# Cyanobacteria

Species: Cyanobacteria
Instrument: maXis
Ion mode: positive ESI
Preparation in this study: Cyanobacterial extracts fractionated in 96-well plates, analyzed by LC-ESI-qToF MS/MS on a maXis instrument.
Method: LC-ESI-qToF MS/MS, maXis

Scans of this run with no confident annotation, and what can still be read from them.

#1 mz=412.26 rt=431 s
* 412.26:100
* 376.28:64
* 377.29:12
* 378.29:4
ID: [M+Na]+ of C21H40ClNO3; a weak lead is Columbamide J, CCCCCCC(Cl)CCCCC=CCCC(=O)N(C)C(CO)COC or something close to it. This ion alone may not settle the call.

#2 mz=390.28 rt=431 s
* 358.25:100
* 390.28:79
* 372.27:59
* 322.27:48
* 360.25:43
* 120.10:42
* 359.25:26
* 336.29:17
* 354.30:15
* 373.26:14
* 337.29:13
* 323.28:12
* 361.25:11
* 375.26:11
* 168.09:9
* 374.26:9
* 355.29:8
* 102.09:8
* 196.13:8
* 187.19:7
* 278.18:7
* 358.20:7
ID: [M+H]+ of C21H40ClNO3; a weak lead is Columbamide J, CCCCCCC(Cl)CCCCC=CCCC(=O)N(C)C(CO)COC or something close to it.
Structure candidates for C21H40ClNO3 [M+H]+, most likely first: Columbamide J, CCCCCCC(Cl)CCCCC=CCCC(=O)N(C)C(CO)COC (0.52) | something else (0.48)

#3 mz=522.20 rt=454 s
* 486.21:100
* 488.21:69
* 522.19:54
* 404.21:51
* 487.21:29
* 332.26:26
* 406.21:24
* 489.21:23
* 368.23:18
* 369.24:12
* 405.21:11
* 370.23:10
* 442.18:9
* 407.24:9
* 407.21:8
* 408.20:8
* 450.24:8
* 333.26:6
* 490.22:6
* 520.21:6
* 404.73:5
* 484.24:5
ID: Likely Columbamide B, COCC(COC(C)=O)N(C)C(=O)CCC=CCCCCC(Cl)CCCCCC(Cl)Cl or a close isomer (C23H40Cl3NO4, [M+Na]+). Class: Fatty Acyls.
Structure candidates for C23H40Cl3NO4 [M+Na]+, most likely first: Columbamide B, COCC(COC(C)=O)N(C)C(=O)CCC=CCCCCC(Cl)CCCCCC(Cl)Cl (0.16) | something else (0.84)

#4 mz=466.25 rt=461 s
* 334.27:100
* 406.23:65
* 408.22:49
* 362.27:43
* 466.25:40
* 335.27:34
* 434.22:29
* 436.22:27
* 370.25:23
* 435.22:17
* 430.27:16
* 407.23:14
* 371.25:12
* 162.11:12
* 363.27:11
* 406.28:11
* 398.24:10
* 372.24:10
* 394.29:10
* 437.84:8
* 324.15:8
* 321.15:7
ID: Likely Columbamide A, COCC(COC(C)=O)N(C)C(=O)CCC=CCCCCC(Cl)CCCCCCCl or a close isomer (C23H41Cl2NO4, [M+H]+).
Structure candidates for C23H41Cl2NO4 [M+H]+, most likely first: Columbamide A, COCC(COC(C)=O)N(C)C(=O)CCC=CCCCCC(Cl)CCCCCCCl (0.82) | something else (0.18)

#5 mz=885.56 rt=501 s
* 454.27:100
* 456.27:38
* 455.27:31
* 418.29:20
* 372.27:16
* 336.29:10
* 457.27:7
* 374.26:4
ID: Likely Columbamide K, CCCCCCC(Cl)CCCCC=CCCC(=O)N(C)C(COC)COC(C)=O or a close isomer (C23H42ClNO4, [2M+Na]+). This ion alone may not settle the call.

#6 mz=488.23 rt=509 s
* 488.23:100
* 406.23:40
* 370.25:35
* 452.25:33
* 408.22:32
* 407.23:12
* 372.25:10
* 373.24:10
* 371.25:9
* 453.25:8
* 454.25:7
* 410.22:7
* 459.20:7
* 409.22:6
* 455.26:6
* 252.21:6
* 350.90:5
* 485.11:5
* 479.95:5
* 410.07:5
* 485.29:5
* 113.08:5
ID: Likely Columbamide A, COCC(COC(C)=O)N(C)C(=O)CCC=CCCCCC(Cl)CCCCCCCl or a close isomer (C23H41Cl2NO4, [M+Na]+). Class: Fatty Acyls. A better scan would help confirm this.
Structure candidates for C23H41Cl2NO4 [M+Na]+, most likely first: Columbamide A, COCC(COC(C)=O)N(C)C(=O)CCC=CCCCCC(Cl)CCCCCCCl (0.35) | something else (0.65)

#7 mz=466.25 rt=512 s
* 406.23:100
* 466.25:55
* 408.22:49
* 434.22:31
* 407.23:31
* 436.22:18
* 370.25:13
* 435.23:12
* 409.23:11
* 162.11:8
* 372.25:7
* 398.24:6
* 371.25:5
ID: Likely formula C23H41Cl2NO4 ([M+H]+, ion C23H42Cl2NO4+). Class: Fatty Acyls. A better scan would help confirm this.
Structure candidates for C23H41Cl2NO4 [M+H]+, most likely first: Columbamide A, COCC(COC(C)=O)N(C)C(=O)CCC=CCCCCC(Cl)CCCCCCCl (0.29) | CCCCCCC(Cl)C(Cl)CCCCC=CCC(=O)N(C)C(COC)COC(C)=O (in silico) (0.04) | something else (0.67)
